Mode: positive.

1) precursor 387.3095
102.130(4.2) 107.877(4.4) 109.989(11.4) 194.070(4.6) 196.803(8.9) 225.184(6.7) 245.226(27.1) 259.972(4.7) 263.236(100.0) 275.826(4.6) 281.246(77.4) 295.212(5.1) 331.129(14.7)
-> Tentative formulas, best first: C23H39N4O+ (58% of fragment height). It comes off at 3.1 min.

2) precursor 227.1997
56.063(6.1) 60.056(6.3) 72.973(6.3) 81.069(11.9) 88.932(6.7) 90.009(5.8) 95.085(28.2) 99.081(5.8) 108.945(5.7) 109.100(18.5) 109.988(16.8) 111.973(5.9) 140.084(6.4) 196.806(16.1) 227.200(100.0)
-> Ion formula probably C14H27O2+. It comes off at 3.1 min.

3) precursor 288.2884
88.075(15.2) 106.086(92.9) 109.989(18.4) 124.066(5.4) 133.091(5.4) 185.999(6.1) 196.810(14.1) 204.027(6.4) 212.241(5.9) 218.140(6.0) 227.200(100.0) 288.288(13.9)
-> Small ions: 106.086 C4H12NO2+, 88.075 C4H10NO+. It comes off at 3.5 min.

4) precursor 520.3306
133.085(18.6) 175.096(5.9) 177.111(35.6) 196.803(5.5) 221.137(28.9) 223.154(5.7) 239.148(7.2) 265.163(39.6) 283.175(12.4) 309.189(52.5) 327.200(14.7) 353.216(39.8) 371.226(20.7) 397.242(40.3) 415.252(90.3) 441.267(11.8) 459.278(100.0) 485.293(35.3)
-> [M+NH4]+ of C22H46O12; best candidate, uncertain: undecaethylene glycol, OCCOCCOCCOCCOCCOCCOCCOCCOCCOCCOCCO. It comes off at 3.8 min.
Chance of each structure for C22H46O12 [M+NH4]+: undecaethylene glycol, OCCOCCOCCOCCOCCOCCOCCOCCOCCOCCOCCO, p=65%; something else, p=35%
Peak assignments: 485.293 C22H45O11+ (loss of H2O + NH3); 459.278 C20H43O11+ (loss of C2H7NO); 441.267 C20H41O10+ (loss of C2H9NO2); 415.252 C18H39O10+; 371.226 C16H35O9+; 327.200 C14H31O8+; 283.175 C12H27O7+; 265.163 C12H25O6+; 239.148 C10H23O6+; 223.154 C10H23O5+; 221.137 C10H21O5+; 177.111 C8H17O4+; 175.096 C8H15O4+; 133.085 C6H13O3+

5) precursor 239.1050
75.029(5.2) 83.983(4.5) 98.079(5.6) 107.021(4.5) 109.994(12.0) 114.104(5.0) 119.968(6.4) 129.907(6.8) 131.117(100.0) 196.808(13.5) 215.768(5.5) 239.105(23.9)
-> [M+H]+ of C8H18N2O4S; best candidate, uncertain: 4-(2-Hydroxyethyl)-1-piperazineethanesulfonic acid, O=S(=O)(O)CCN1CCN(CCO)CC1. It comes off at 8.3 min.
Chance of each structure for C8H18N2O4S [M+H]+: 4-(2-Hydroxyethyl)-1-piperazineethanesulfonic acid, O=S(=O)(O)CCN1CCN(CCO)CC1, p=64%; something else, p=36%
Peak assignments: 239.105 precursor; 131.117 C6H15N2O+; 109.994 C4H2N2S+•

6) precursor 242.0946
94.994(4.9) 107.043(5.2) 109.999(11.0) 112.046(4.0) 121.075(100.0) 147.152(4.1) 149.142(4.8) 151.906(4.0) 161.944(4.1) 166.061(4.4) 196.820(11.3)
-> Tentative formulas, best first: C10H16N3O2S+ (53% of fragment height). Small ions: 121.075 C7H9N2+. It comes off at 17.3 min.

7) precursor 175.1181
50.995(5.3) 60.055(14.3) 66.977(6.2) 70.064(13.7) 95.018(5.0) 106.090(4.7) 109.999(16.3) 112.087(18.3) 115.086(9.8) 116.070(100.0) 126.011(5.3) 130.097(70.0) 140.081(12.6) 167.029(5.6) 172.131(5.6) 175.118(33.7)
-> [M+H]+ of C6H14N4O2; best candidate, uncertain: Arginine, NC(N)=NCCCC(N)C(=O)O. It comes off at 25.4 min.
Chance of each structure for C6H14N4O2 [M+H]+: Arginine, NC(N)=NCCCC(N)C(=O)O, p=57%; [1-amino-4-(diaminomethylideneamino)butyl] formate, NC(N)=NCCCC(N)OC=O, p=4%; 3-amino-5-(diaminomethylideneamino)pentanoic acid, N=C(N)NCCC(N)CC(=O)O, p=3%; something else, p=36%
Peak assignments: 175.118 precursor; 140.081 C6H10N3O+ (loss of H2O + NH3); 130.097 C5H12N3O+ (loss of CH3NO); 116.070 C5H10NO2+ (loss of CH5N3); 115.086 C5H11N2O+ (loss of CH4N2O); 112.087 C5H10N3+ (loss of CH5NO2); 70.064 C4H8N+

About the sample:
Sample origin: Schizosaccharomyces pombe
MS platform: LTQ Orbitrap Classic (Thermo Scientific)
Preparation in this study: Cell extracts analysed by HILIC (ZIC-pHILIC 150x2.1 mm, 5 um) on an LTQ Orbitrap with electrospray, positive mode, m/z 100-1000.
Sample metadata: material: cell extract
Title: MetaboLights MTBLS316 - GNPS Specific biomarkers for stochastic division patterns and starvation-induced quiescence under limited glucose levels in fission yeast
